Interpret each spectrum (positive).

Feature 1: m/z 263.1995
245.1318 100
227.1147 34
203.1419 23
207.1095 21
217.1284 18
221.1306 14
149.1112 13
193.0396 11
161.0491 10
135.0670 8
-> Best ion formula, uncertain: C17H27O2+. Much of the strong signal is not assigned to this ion. Retention 8.2 min.

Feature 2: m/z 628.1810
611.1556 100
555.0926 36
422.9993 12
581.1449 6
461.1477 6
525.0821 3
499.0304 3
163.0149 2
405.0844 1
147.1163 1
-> Precursor loses NH3 to 611.1556. Tentative formulas, best first: C25H35NNaO16+ 0.39; C34H30NO11+ 0.13. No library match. Retention 8.2 min.

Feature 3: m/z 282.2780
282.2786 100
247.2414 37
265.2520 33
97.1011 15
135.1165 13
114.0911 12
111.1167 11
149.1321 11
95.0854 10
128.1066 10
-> A weak lead: FA 18:1 amide, C18H35NO, [M+H]+. Retention 7.1 min.
Annotated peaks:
  282.2786 precursor
  265.2520 C18H33O+ loss of NH3
  247.2414 C18H31+ loss of H2O + NH3
  149.1321 C11H17+
  135.1165 C10H15+
  128.1066 C7H14NO+
  114.0911 C6H12NO+
  111.1167 C8H15+
  97.1011 C7H13+
  95.0854 C7H11+

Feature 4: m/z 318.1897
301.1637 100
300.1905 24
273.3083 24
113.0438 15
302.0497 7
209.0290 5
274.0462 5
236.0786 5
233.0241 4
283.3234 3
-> Best ion formula, uncertain: C15H28NO6+. A better scan would help confirm this. Retention 7.3 min.
Annotated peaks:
  301.1637 C15H25O6+ loss of NH3

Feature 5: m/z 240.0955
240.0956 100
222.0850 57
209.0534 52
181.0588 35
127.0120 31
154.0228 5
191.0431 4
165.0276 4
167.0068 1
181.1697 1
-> Best ion formula, uncertain: C13H17ClNO+. The selected precursor is its M+2 isotope peak. Retention 7.5 min.

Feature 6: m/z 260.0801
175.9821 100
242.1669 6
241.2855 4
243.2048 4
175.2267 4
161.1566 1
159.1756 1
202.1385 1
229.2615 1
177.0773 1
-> Composition C13H16ClNNaO+; not identified further. This ion alone may not settle the call. Much of the strong signal is not assigned to this ion. Retention 6.4 min.

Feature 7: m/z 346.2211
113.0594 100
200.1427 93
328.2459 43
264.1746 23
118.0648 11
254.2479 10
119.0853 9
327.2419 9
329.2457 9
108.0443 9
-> Best ion formula, uncertain: C17H32NO6+. This spectrum alone may not be enough to confirm it. Retention 7.3 min.
Annotated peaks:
  200.1427 C14H18N+
  119.0853 C9H11+
  113.0594 C6H9O2+

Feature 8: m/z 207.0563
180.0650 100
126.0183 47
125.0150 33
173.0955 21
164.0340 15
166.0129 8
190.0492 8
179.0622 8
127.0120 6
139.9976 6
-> Reads as calcium adduct ion (CaC6H16N2OCl+). Retention 6.8 min.

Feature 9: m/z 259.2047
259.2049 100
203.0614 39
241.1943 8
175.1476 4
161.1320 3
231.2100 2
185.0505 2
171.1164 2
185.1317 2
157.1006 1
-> Best ion formula, uncertain: C18H27O+. Retention 7.6 min.

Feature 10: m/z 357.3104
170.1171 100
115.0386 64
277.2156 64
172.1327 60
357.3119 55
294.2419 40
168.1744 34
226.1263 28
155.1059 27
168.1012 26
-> Best ion formula, uncertain: C20H41N2O3+. Retention 6.7 min.
Annotated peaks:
  357.3119 precursor
  294.2419 C18H32NO2+ loss of C2H9NO
  172.1327 C9H18NO2+
  170.1171 C9H16NO2+
  168.1744 C11H22N+
  168.1012 C9H14NO2+
  155.1059 C9H15O2+
  115.0386 C5H7O3+

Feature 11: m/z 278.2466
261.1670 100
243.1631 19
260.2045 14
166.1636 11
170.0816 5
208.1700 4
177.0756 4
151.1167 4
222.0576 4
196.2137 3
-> Composition C18H32NO+; not identified further. A better scan would help confirm this. Much of the strong signal is not assigned to this ion. Retention 7.2 min.

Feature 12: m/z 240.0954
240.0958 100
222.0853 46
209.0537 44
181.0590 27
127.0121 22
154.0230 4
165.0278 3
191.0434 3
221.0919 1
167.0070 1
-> Best ion formula, uncertain: C13H17ClNO+. The selected precursor is its M+2 isotope peak. Retention 6.3 min.

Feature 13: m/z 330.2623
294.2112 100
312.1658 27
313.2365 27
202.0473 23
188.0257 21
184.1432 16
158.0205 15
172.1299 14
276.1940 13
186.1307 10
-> Best ion formula, uncertain: C18H36NO4+. Much of the strong signal is not assigned to this ion. Retention 6.7 min.

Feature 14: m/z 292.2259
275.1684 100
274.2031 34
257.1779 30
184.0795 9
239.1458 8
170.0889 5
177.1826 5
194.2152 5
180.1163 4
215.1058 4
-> Best ion formula, uncertain: C18H30NO2+. Much of the strong signal is not assigned to this ion. Retention 7.9 min.

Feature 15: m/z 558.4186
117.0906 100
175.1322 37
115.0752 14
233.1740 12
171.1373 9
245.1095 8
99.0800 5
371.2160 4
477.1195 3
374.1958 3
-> Tentatively PPG (9), CC(O)COC(C)COC(C)COC(C)COC(C)COC(C)COC(C)COC(C)COC(C)CO (C27H56O10, [M+NH4]+). Retention 7.6 min.
Annotated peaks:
  233.1740 C12H25O4+
  175.1322 C9H19O3+
  171.1373 C10H19O2+
  117.0906 C6H13O2+
  115.0752 C6H11O2+
  99.0800 C6H11O+
Ranked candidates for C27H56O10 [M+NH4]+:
  0.65 PPG (9), CC(O)COC(C)COC(C)COC(C)COC(C)COC(C)COC(C)COC(C)COC(C)CO
  0.35 other

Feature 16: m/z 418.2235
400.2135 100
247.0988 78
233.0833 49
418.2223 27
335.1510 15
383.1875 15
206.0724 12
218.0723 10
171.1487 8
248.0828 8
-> Ion C23H33ClN3O2+, likely [M+H]+ of C23H32ClN3O2; structure open. Retention 6.4 min.
Annotated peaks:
  418.2223 precursor
  400.2135 C23H31ClN3O+ loss of H2O
  383.1875 C23H28ClN2O+ loss of H2O + NH3
  335.1510 C18H24ClN2O2+ loss of C5H9N
  248.0828 C14H15ClNO+
  247.0988 C14H16ClN2+
  233.0833 C13H14ClN2+
  218.0723 C13H13ClN+
  206.0724 C12H13ClN+
  171.1487 C9H19N2O+

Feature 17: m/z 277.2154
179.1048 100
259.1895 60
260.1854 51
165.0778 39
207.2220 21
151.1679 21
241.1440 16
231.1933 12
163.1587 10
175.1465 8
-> Best ion formula, uncertain: C18H29O2+. A better scan would help confirm this. Much of the strong signal is not assigned to this ion. Retention 7.7 min.

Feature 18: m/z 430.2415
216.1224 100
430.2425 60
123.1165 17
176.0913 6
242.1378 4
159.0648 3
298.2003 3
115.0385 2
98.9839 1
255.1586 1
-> Tentatively COC(=O)CCC(=O)OCCN1C(C)(C)CC(OC(=O)CCC(=O)OC)CC1(C)C (C21H35NO8, [M+H]+). Retention 8.0 min.
Annotated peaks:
  430.2425 precursor
  216.1224 C10H18NO4+
  176.0913 C7H14NO4+
  123.1165 C9H15+
Ranked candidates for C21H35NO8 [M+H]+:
  0.69 COC(=O)CCC(=O)OCCN1C(C)(C)CC(OC(=O)CCC(=O)OC)CC1(C)C
  0.03 CC1(C)CC(OC(=O)CCCC(=O)O)CC(C)(C)N1CCOC(=O)CCCC(=O)O (in silico)
  0.28 other

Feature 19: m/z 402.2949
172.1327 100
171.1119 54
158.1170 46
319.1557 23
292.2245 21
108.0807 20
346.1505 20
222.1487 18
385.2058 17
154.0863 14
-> Small ions: 154.0863 C8H12NO2+, 108.0807 C7H10N+. Tentative formulas, best first: C20H40N3O5+ 0.10. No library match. Retention 6.9 min.

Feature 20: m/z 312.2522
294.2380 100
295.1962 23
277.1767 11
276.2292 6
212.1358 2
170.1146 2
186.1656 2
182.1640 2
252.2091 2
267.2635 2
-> Best ion formula, uncertain: C18H34NO3+. Retention 7.7 min.

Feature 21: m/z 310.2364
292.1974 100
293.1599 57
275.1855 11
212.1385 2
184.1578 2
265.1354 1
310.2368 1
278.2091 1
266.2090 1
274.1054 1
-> Composition C18H32NO3+; not identified further. A better scan would help confirm this. Much of the strong signal is not assigned to this ion. Retention 8.1 min.

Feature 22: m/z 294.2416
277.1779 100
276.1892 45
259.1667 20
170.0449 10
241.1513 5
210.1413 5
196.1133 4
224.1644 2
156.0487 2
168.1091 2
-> Composition C18H32NO2+; not identified further. A better scan would help confirm this. Much of the strong signal is not assigned to this ion. Retention 7.4 min.

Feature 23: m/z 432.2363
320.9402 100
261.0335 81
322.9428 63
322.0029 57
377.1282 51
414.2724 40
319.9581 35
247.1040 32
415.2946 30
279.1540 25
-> Best ion formula, uncertain: C24H34NO6+. A better scan would help confirm this. Much of the strong signal is not assigned to this ion. Retention 8.3 min.

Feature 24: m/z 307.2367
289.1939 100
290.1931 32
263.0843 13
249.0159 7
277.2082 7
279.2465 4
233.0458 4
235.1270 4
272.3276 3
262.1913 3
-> Best ion formula, uncertain: C18H31N2O2+. A better scan would help confirm this. Much of the strong signal is not assigned to this ion. Retention 6.8 min.

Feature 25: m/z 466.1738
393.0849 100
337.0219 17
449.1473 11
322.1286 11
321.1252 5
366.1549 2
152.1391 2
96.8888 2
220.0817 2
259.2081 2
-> Precursor loses NH3 to 449.1473. Formula: undetermined. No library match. Retention 6.2 min.

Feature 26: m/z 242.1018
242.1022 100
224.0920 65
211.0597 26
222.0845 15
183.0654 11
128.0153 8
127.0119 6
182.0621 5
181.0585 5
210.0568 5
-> Best ion formula, uncertain: C11H16NO5+. A better scan would help confirm this. Retention 6.5 min.
Annotated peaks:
  242.1022 precursor
  224.0920 C11H14NO4+ loss of H2O
  211.0597 C10H11O5+ loss of CH5N
  183.0654 C9H11O4+ loss of C2H5NO

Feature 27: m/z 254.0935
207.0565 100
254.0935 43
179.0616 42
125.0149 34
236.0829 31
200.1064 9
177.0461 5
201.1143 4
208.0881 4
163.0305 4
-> Tentatively 2-(2-chlorophenyl)-2-[hydroxy(methyl)amino]cyclohexan-1-one, CN(O)C1(c2ccccc2Cl)CCCCC1=O (C13H16ClNO2, [M+H]+). Retention 6.2 min.
Annotated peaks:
  254.0935 precursor
  236.0829 C13H15ClNO+ loss of H2O
  207.0565 C12H12ClO+ loss of CH5NO
  200.1064 C13H14NO+ loss of H3ClO
  179.0616 C11H12Cl+ loss of C2H5NO2
  177.0461 C11H10Cl+ loss of C2H7NO2
  125.0149 C7H6Cl+
Ranked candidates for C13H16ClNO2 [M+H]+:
  0.56 2-(2-chlorophenyl)-2-[hydroxy(methyl)amino]cyclohexan-1-one, CN(O)C1(c2ccccc2Cl)CCCCC1=O
  0.14 Cyclohexanone, 2-(2-chlorophenyl)-6-hydroxy-2-(methylamino), CNC1(c2ccccc2Cl)CCCC(O)C1=O
  0.30 other

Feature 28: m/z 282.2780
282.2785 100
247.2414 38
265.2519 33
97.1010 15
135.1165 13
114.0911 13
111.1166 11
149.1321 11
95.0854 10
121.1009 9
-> A weak lead: FA 18:1 amide, C18H35NO, [M+H]+. Retention 8.3 min.
Annotated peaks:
  282.2785 precursor
  265.2519 C18H33O+ loss of NH3
  247.2414 C18H31+ loss of H2O + NH3
  149.1321 C11H17+
  135.1165 C10H15+
  121.1009 C9H13+
  114.0911 C6H12NO+
  111.1166 C8H15+
  97.1010 C7H13+
  95.0854 C7H11+

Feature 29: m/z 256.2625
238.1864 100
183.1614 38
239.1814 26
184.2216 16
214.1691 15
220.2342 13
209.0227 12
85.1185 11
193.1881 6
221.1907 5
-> Best ion formula, uncertain: C16H34NO+. A better scan would help confirm this. Retention 7.0 min.

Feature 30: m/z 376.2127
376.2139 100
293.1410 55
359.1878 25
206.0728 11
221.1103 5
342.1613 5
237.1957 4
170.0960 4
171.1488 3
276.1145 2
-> Ion C21H31ClN3O+, likely [M+H]+ of C21H30ClN3O; structure open. Retention 6.7 min.
Annotated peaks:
  376.2139 precursor
  359.1878 C21H28ClN2O+ loss of NH3
  293.1410 C16H22ClN2O+ loss of C5H9N
  237.1957 C14H25N2O+
  206.0728 C12H13ClN+
  171.1488 C9H19N2O+
  170.0960 C12H12N+

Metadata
Source: Mus musculus
Mass spectrometer: LTQ Orbitrap Velos
Preparation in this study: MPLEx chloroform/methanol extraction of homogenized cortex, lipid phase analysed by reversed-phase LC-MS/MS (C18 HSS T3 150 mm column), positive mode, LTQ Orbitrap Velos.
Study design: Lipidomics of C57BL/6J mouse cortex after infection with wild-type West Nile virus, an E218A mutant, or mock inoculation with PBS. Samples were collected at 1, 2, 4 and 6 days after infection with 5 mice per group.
Run details: extract: MPLEx chloroform/methanol, lipid phase; method: LC-MS/MS lipidomics, positive mode, C18 150 mm; strain: C57BL/6J; material: brain cortex; treatment: wild-type West Nile virus; time: 4 days
Title: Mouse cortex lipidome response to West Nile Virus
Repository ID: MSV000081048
